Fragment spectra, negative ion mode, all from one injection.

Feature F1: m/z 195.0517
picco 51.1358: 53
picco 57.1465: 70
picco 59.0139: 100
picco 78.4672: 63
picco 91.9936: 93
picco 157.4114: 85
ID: Best ion formula, uncertain: C6H11O7-. A better scan would help confirm this. Much of the strong signal is not assigned to this ion. tR 12.0 min. Collision energy 53.

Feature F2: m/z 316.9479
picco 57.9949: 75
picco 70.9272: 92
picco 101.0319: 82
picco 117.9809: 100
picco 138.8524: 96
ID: Likely inorganic or metal-containing ion. Confidence 0.65. tR 12.2 min. Collision energy 53.

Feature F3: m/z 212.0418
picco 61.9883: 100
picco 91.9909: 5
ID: Tentative formulas, best first: C6H14NO3S2- 0.21. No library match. tR 12.1 min. Collision energy 53.

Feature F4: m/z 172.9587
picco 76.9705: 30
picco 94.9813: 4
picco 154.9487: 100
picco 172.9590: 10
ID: Likely inorganic or metal-containing ion. Confidence 0.80. tR 12.2 min. Collision energy 53.

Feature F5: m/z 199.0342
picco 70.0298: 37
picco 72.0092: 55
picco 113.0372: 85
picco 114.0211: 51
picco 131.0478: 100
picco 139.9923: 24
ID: No formula scored well. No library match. tR 12.0 min. Collision energy 53.

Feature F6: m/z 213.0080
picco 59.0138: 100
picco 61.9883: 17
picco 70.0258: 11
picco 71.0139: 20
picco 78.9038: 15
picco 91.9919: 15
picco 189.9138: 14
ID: No formula scored well. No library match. tR 12.1 min. Collision energy 53.

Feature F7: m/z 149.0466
picco 59.0138: 100 C2H3O2- loss of C3H6O3
picco 67.0897: 15
picco 71.0140: 33 C3H3O2- loss of C2H6O3
picco 91.9889: 22
picco 102.9262: 14
ID: Best ion formula, uncertain: C5H9O5-. Confidence 0.70. tR 12.1 min. Collision energy 53.

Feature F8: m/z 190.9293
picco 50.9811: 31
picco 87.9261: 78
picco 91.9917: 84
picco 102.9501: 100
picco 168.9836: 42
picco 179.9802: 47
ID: Likely inorganic or metal-containing ion. Confidence 0.65. tR 12.2 min. Collision energy 53.

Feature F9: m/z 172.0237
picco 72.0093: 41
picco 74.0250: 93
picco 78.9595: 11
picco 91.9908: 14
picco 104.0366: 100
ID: No formula scored well. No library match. tR 12.0 min. Collision energy 53.

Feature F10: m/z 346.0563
picco 55.0291: 5
picco 69.9099: 6
picco 75.9507: 5
picco 78.9593: 100 O3P-
picco 91.9881: 13
picco 91.9941: 14
picco 134.0492: 8
picco 346.0569: 9 C10H13N5O7P- precursor
ID: C10H13N5O7P-; most likely C10H14N5O7P as [M-H]-. No structure assigned. A better scan would help confirm this. Confidence 0.85. tR 12.2 min. Collision energy 53.
Candidates for C10H14N5O7P [M-H]-, with the chance of each: 0.28 adenosine 5'-monophosphate, Nc1ncnc2c1ncn2C1OC(COP(=O)(O)O)C(O)C1O; 0.11 2'-Deoxyguanosine 5'-monophosphate, Nc1nc(O)c2ncn(C3CC(O)C(COP(=O)(O)O)O3)c2n1; 0.11 2'-Adenylic acid, Nc1ncnc2c1ncn2C1OC(CO)C(O)C1OP(=O)(O)O; 0.05 3'-AMP, Nc1ncnc2c1ncn2C1OC(CO)C(OP(=O)(O)O)C1O; 0.45 other

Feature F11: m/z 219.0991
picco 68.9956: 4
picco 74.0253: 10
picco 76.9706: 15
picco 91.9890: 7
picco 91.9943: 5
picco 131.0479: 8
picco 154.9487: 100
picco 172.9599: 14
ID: Best ion formula, uncertain: C8H15N2O5-. A better scan would help confirm this. Much of the strong signal is not assigned to this ion. The spectrum may be mixed. tR 12.2 min. Collision energy 53.

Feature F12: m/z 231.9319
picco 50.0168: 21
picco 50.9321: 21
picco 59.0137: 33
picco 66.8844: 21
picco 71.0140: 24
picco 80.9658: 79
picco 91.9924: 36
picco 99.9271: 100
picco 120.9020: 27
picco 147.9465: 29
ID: No formula scored well. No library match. tR 12.1 min. Collision energy 53.

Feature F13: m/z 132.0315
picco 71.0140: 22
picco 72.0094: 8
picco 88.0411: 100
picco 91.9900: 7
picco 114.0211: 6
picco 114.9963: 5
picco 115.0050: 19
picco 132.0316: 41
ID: Mass differences fit NH3 to 115.0050, CO2 to 88.0411. No formula scored well. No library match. tR 12.1 min. Collision energy 53.

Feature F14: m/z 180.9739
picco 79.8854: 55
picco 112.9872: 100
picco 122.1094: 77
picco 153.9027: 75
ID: Likely inorganic or metal-containing ion. Confidence 0.65. tR 12.2 min. Collision energy 53.

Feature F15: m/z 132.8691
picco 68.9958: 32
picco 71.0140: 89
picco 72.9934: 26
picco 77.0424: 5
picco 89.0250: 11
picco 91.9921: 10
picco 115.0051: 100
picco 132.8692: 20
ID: No formula scored well. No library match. The spectrum may be mixed. tR 12.2 min. Collision energy 53.

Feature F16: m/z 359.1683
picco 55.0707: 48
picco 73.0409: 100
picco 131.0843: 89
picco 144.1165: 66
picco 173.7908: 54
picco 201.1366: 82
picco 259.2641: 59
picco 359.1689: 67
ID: Best ion formula, uncertain: C13H23N6O6-. tR 12.3 min. Collision energy 53.

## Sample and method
MS platform: Thermo Q Exactive Orbitrap
Preparation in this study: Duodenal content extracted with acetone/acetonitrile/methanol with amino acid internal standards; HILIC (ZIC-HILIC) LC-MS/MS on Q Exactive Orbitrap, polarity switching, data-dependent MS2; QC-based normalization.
Run type: pooled QC
This injection: material: Duodenum; treatment group: Quality Control; sample source: Quality Control; chromatography: HILIC; Merck SeQuant ZIC-HILIC (150 x 2.1 mm, 5 µm)
Data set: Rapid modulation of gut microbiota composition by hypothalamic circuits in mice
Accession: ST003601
